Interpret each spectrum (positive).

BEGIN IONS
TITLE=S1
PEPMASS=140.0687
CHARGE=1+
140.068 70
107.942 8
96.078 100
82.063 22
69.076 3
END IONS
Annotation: Neutral losses: CO2 to 96.078. Best ion formula, uncertain: C5H11NNaO2+. (p = 0.64). Observed at 1315 s.

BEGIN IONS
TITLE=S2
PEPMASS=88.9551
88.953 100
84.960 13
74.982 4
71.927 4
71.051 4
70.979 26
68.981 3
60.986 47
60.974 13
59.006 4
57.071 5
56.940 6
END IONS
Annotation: Reads as inorganic or metal-containing ion. (p = 0.80). Observed at 1328 s.

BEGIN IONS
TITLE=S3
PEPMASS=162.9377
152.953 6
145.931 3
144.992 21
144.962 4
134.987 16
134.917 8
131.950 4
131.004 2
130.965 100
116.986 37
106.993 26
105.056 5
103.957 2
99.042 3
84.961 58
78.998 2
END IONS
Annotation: Reads as inorganic or metal-containing ion. (p = 0.80). Observed at 1329 s.

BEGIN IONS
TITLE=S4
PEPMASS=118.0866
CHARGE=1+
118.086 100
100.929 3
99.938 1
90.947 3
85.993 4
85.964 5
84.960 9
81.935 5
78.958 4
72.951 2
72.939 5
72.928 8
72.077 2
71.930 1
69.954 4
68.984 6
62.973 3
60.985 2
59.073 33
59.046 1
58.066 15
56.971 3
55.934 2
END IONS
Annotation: Neutral losses: C2H4O2 to 58.066. The ion is C5H12NO2+. Observed at 1338 s.

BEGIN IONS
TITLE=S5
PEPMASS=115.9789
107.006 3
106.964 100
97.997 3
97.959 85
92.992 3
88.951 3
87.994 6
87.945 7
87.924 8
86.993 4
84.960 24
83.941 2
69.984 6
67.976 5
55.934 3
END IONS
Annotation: Reads as inorganic or metal-containing ion. (p = 0.80). Observed at 1352 s.

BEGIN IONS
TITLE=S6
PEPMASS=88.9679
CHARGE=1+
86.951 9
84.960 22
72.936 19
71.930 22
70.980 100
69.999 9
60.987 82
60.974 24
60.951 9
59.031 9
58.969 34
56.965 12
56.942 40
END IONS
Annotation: Reads as inorganic or metal-containing ion. (p = 0.80). Observed at 1359 s.

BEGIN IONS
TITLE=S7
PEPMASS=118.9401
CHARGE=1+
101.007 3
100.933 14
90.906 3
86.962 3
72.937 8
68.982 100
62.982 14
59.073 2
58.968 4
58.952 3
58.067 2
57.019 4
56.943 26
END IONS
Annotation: Reads as inorganic or metal-containing ion. (p = 0.80). Observed at 1394 s.

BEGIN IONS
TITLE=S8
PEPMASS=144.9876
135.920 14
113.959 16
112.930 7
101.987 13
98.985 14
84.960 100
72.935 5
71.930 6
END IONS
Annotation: Reads as inorganic or metal-containing ion. (p = 0.80). Observed at 1396 s.

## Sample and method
Acquired on: 6545 Q-TOF LC/MS
This injection: run type: blank
Dataset: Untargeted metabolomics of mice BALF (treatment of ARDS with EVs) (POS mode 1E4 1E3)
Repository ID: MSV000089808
